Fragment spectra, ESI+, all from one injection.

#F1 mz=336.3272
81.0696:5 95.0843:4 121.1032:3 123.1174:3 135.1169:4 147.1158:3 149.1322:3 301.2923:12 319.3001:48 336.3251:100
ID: Best ion formula, uncertain: C22H42NO+. Elutes at 3.8 min.
Fragment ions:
- 336.3251 = C22H42NO+ (precursor)
- 319.3001 = C22H39O+
- 149.1322 = C11H17+
- 135.1169 = C10H15+
- 123.1174 = C9H15+
- 81.0696 = C6H9+

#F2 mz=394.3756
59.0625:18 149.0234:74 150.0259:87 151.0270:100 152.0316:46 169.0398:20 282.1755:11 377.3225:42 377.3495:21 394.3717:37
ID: Neutral losses: NH3 to 377.3495. No formula scored well. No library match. Elutes at 3.9 min.

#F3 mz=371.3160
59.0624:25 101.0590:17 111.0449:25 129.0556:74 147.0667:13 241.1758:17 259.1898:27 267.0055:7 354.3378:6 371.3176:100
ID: By mass alone: 111.0449 C6H7O2+. No formula scored well. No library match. Elutes at 3.9 min.

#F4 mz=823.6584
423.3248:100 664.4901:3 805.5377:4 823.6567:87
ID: Best ion formula, uncertain: C54H88NaO4+. Elutes at 3.8 min.

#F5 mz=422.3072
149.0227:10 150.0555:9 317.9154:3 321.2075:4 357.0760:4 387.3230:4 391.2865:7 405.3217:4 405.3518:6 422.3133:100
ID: No formula scored well. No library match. Elutes at 3.8 min.

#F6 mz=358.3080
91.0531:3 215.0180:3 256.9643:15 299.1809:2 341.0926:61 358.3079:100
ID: Best ion formula, uncertain: C22H41NNaO+. This ion alone may not settle the call. Elutes at 3.8 min.

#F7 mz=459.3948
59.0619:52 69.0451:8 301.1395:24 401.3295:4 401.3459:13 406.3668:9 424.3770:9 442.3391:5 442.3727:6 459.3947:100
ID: By mass alone: 69.0451 C3H5N2+. No formula scored well. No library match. Elutes at 3.8 min.

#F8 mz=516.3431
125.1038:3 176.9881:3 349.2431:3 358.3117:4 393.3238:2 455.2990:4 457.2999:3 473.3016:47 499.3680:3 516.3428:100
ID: Best ion formula, uncertain: C25H52NNaO6P+. Elutes at 3.8 min.
Fragment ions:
- 516.3428 = C25H52NNaO6P+ (precursor)
- 473.3016 = C23H47NaO6P+
- 358.3117 = C24H40NO+

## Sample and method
Source: Homo sapiens
Study design: Lipidomics of HuH-7_Lok liver cell lines with stable overexpression or shRNA knockdown of NAFLD-associated genes such as PNPLA3, GCKR, PPP1R3B and TM6SF2. All cells were loaded with oleate-BSA before collection. The design compares modified lines with vector or non-targeting controls.
This injection: material: HuH-7_Lok liver cell line cells; medium: delipidated serum DMEM; strain: HuH-7_Lok; treatment: BSA-oleate; dose: 200 µM oleate for 24 h; genotype: PNPLA3 wild type overexpression
Study: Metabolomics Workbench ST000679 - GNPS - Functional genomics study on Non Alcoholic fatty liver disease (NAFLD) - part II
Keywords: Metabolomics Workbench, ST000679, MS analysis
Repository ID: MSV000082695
